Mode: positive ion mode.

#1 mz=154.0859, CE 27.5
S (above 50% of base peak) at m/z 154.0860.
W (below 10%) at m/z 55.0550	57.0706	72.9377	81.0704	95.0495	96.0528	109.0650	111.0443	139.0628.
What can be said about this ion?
Ion C8H12NO2+, likely [M+H]+ of C8H11NO2; structure open. Estimated probability 0.83.
Peak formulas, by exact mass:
- 154.0860 = precursor
- 139.0628 = C7H9NO2+•
- 111.0443 = C6H7O2+
- 109.0650 = C7H9O+
- 95.0495 = C6H7O+
- 81.0704 = C6H9+
- 57.0706 = C4H9+
- 55.0550 = C4H7+

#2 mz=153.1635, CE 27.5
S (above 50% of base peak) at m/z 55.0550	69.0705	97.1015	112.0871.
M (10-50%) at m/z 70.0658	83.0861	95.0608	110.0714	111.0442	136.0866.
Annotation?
Precursor loses C4H8 to 97.1015. By mass alone: 97.1015 C7H13+, 83.0861 C6H11+, 69.0705 C5H9+.

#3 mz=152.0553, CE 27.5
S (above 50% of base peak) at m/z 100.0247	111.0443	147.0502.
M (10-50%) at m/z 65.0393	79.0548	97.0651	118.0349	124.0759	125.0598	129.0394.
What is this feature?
By mass alone: 79.0548 C6H7+, 65.0393 C5H5+.

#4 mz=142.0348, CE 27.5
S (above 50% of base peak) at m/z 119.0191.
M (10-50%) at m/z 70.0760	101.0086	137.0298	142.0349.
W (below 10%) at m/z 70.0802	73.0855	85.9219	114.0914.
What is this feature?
Likely magnesium adduct ion: MgC4H8NO3+. Estimated probability 0.95.

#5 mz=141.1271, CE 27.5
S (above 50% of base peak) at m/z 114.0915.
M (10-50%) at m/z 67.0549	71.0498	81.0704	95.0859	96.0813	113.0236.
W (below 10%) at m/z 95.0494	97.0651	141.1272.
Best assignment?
Ion C9H17O+, likely [M+H]+ of C9H16O; structure open. Some main peaks are unassigned, so the spectrum may be mixed.

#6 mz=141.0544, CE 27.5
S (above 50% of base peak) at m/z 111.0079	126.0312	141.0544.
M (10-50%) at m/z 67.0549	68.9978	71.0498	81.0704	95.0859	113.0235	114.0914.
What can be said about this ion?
Ion C7H9O3+, likely [M+H]+ of C7H8O3; structure open. Estimated probability 0.70.
Peak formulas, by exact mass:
- 141.0544 = precursor
- 126.0312 = C6H6O3+•
- 113.0235 = C5H5O3+
- 111.0079 = C5H3O3+
- 71.0498 = C4H7O+
- 68.9978 = C3HO2+
- 67.0549 = C5H7+

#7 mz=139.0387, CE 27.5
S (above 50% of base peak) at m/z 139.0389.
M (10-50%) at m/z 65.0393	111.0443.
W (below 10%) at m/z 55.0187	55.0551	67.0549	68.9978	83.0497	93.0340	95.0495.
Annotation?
Ion C7H7O3+, likely [M+H]+ of C7H6O3; structure open. Estimated probability 0.85.
Chance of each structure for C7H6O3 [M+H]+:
- 3,6-dihydroxycyclohepta-2,4,6-trien-1-one, O=c1cc(O)ccc(O)c1 (13%)
- 6-methyl-4-oxopyran-2-carbaldehyde, Cc1cc(=O)cc(C=O)o1 (10%)
- 2-ethenyl-3-hydroxypyran-4-one, C=Cc1occc(=O)c1O (6%)
- 3-ethenyl-4-hydroxypyran-2-one, C=Cc1c(O)ccoc1=O (4%)
- something else (67%)
Peak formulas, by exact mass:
- 139.0389 = precursor
- 111.0443 = C6H7O2+
- 95.0495 = C6H7O+
- 93.0340 = C6H5O+
- 83.0497 = C5H7O+
- 68.9978 = C3HO2+
- 67.0549 = C5H7+
- 65.0393 = C5H5+
- 55.0551 = C4H7+
- 55.0187 = C3H3O+

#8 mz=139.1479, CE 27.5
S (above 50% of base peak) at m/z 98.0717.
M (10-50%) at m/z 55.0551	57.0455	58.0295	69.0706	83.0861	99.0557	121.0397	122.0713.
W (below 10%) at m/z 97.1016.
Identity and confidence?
Ion formula probably C10H19+. Some main peaks are unassigned, so the spectrum may be mixed.

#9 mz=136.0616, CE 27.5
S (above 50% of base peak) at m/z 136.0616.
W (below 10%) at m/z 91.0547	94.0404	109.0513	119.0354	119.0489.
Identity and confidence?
Composition C5H6N5+; not identified further.

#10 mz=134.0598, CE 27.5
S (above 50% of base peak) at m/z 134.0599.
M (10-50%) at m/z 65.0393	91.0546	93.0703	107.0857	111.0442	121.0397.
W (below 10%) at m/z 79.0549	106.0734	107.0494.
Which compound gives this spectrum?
Ion formula probably C8H8NO+.

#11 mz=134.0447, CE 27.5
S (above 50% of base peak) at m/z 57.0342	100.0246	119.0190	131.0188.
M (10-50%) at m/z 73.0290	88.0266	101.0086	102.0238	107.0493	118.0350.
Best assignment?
By mass alone: 73.0290 C3H5O2+.

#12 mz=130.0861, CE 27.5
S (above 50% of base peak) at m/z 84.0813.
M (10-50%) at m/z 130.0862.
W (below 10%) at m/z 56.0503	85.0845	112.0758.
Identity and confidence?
[M+H]+ of C6H11NO2; best candidate, uncertain: Pipecolic acid, O=C(O)C1CCCCN1. Class: Carboxylic acids and derivatives. Estimated probability 0.61.
Chance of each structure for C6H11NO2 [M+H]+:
- Pipecolic acid, O=C(O)C1CCCCN1 (61%)
- something else (39%)
Peak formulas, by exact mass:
- 130.0862 = precursor
- 84.0813 = C5H10N+

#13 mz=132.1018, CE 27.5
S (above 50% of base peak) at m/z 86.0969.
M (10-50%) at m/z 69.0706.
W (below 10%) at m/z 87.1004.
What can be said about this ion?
Likely Isoleucine, CCC(C)C(N)C(=O)O or a close isomer (C6H13NO2, [M+H]+). Class: Carboxylic acids and derivatives. Estimated probability 0.83.
Chance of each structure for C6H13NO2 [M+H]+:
- Isoleucine, CCC(C)C(N)C(=O)O (83%)
- something else (17%)
Peak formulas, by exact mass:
- 86.0969 = C5H12N+
- 69.0706 = C5H9+

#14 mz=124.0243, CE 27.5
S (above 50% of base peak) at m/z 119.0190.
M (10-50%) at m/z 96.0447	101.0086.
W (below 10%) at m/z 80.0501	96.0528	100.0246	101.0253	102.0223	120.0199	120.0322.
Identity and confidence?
Likely magnesium adduct ion: MgC4H6NO2+. Estimated probability 0.91.

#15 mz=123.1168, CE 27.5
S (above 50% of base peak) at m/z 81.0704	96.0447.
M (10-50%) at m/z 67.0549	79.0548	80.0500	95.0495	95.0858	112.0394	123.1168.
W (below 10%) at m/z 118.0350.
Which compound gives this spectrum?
Ion formula probably C9H15+. The call may need more than this one scan.

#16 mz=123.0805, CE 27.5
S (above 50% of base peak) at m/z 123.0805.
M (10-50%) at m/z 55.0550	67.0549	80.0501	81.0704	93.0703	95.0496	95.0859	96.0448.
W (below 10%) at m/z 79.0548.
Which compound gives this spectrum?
Ion C8H11O+, likely [M+H]+ of C8H10O; structure open. Estimated probability 0.83.
Chance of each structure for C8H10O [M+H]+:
- 4-Ethylphenol, CCc1ccc(O)cc1 (6%)
- 2-Phenylethanol, OCCc1ccccc1 (3%)
- 2-Ethylphenol, CCc1ccccc1O (3%)
- something else (88%)
Peak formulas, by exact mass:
- 123.0805 = precursor
- 95.0859 = C7H11+
- 95.0496 = C6H7O+
- 93.0703 = C7H9+
- 81.0704 = C6H9+
- 79.0548 = C6H7+
- 67.0549 = C5H7+
- 55.0550 = C4H7+

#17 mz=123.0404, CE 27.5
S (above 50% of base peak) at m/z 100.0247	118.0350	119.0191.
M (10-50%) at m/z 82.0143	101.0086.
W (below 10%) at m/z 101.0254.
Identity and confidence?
Likely magnesium adduct ion: MgC4H7N2O+. Estimated probability 0.82.

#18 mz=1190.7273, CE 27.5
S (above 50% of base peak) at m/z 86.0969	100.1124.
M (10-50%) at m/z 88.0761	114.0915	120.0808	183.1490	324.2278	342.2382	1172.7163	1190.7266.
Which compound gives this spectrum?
Precursor loses H2O to 1172.7163. By mass alone: 120.0808 C8H10N+, 114.0915 C6H12NO+, 100.1124 C6H14N+, 88.0761 C4H10NO+, 86.0969 C5H12N+. Possible markers: 120.0808 (phenylalanine immonium), 86.0969 (leucine or isoleucine immonium).

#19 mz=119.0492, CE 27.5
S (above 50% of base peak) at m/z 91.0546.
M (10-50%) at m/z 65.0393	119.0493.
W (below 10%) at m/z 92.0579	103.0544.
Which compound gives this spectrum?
Composition C8H7O+; not identified further. Estimated probability 1.00.
Chance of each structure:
- Phenylacetic acid, O=C(O)Cc1ccccc1 as [M+H-H2O]+ (30%)
- 4-ethenylidenecyclohexa-2,5-dien-1-one, C=C=C1C=CC(=O)C=C1 as [M+H]+ (4%)
- something else (66%)
Peak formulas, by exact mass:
- 119.0493 = precursor
- 91.0546 = C7H7+
- 65.0393 = C5H5+

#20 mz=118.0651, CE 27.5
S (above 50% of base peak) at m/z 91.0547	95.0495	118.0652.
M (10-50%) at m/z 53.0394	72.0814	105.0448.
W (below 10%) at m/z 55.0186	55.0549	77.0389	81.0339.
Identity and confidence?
Ion formula probably C8H8N+.

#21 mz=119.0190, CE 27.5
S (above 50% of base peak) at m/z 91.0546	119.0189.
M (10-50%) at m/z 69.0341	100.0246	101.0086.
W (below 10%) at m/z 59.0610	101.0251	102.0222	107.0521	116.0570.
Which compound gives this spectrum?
Precursor loses H2O to 101.0086.

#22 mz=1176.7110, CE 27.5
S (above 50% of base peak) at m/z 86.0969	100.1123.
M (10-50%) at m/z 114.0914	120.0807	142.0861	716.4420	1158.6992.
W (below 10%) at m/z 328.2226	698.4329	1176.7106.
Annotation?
Ion formula probably C54H94N15O14+. Class: Polypeptides. Estimated probability 0.65.
Peak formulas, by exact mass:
- 1176.7106 = precursor
- 1158.6992 = C54H92N15O13+
- 328.2226 = C16H30N3O4+
- 142.0861 = C7H12NO2+
- 120.0807 = C8H10N+
- 114.0914 = C6H12NO+
- 100.1123 = C6H14N+
- 86.0969 = C5H12N+

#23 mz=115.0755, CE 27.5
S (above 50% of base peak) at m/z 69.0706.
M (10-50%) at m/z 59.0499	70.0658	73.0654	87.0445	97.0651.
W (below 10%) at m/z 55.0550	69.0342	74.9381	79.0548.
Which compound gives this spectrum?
Precursor loses H2O to 97.0651, C2H4 to 87.0445, C2H2O to 73.0654, CH2O2 to 69.0706. By mass alone: 97.0651 C6H9O+, 87.0445 C4H7O2+, 73.0654 C4H9O+, 70.0658 C4H8N+, 69.0706 C5H9+, 69.0342 C4H5O+. Possible markers: 70.0658 (proline immonium).

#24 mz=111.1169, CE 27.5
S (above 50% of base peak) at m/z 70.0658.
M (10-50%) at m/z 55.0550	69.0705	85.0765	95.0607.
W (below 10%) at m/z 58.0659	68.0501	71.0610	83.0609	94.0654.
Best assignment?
Precursor loses C3H6 to 69.0705, C4H8 to 55.0550. By mass alone: 69.0705 C5H9+.

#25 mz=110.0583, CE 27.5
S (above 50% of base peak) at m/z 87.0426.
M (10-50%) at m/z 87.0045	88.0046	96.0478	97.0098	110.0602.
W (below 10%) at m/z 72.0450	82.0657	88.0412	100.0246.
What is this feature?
By mass alone: 72.0450 C3H6NO+.

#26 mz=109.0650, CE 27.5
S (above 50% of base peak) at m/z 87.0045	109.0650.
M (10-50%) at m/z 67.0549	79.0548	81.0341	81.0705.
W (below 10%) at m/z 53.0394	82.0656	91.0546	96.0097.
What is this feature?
Composition C7H9O+; not identified further. Estimated probability 1.00.
Chance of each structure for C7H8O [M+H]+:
- Benzyl alcohol, OCc1ccccc1 (7%)
- 2-propenylfuran, CC=Cc1ccco1 (4%)
- something else (89%)
Peak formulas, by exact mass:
- 109.0650 = precursor
- 91.0546 = C7H7+
- 81.0705 = C6H9+
- 81.0341 = C5H5O+
- 79.0548 = C6H7+
- 67.0549 = C5H7+
- 53.0394 = C4H5+

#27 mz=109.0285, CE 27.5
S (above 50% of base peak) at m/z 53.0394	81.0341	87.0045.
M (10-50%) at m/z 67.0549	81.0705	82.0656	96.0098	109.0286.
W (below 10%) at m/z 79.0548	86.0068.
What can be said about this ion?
[M+H-H2O]+ of C6H6O3; best candidate, uncertain: 5-Hydroxymethyl-2-furancarboxaldehyde, O=Cc1ccc(CO)o1. Estimated probability 0.54.
Chance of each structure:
- 5-Hydroxymethyl-2-furancarboxaldehyde, O=Cc1ccc(CO)o1 as [M+H-H2O]+ (54%)
- 1,4-benzoquinone, O=C1C=CC(=O)C=C1 as [M+H]+ (4%)
- something else (42%)
Peak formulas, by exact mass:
- 109.0286 = precursor
- 81.0341 = C5H5O+
- 53.0394 = C4H5+

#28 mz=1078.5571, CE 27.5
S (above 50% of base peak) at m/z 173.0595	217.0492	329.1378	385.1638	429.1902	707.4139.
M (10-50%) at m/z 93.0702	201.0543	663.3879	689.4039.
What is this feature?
By mass alone: 93.0702 C7H9+.

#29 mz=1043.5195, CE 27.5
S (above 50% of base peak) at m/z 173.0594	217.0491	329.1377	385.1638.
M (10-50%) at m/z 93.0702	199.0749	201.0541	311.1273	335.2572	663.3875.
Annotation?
By mass alone: 93.0702 C7H9+.

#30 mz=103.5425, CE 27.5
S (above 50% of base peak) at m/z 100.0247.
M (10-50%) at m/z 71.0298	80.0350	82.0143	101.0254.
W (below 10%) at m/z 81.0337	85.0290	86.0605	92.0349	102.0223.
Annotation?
No annotation.

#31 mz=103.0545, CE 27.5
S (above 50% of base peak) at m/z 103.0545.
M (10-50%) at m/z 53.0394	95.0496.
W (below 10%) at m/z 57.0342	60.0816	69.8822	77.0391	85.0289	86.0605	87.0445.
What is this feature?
Ion formula probably C8H7+. The call may need more than this one scan.

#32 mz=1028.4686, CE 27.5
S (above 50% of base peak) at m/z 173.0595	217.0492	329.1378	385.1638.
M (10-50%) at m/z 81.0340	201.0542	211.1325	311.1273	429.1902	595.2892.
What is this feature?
By mass alone: 81.0340 C5H5O+.

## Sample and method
Species named by the depositors: Houttuynia cordata
MS platform: Q Exactive
Study: Reference metabolome of Houttuynia cordata, several tissues, redundant spectra removed
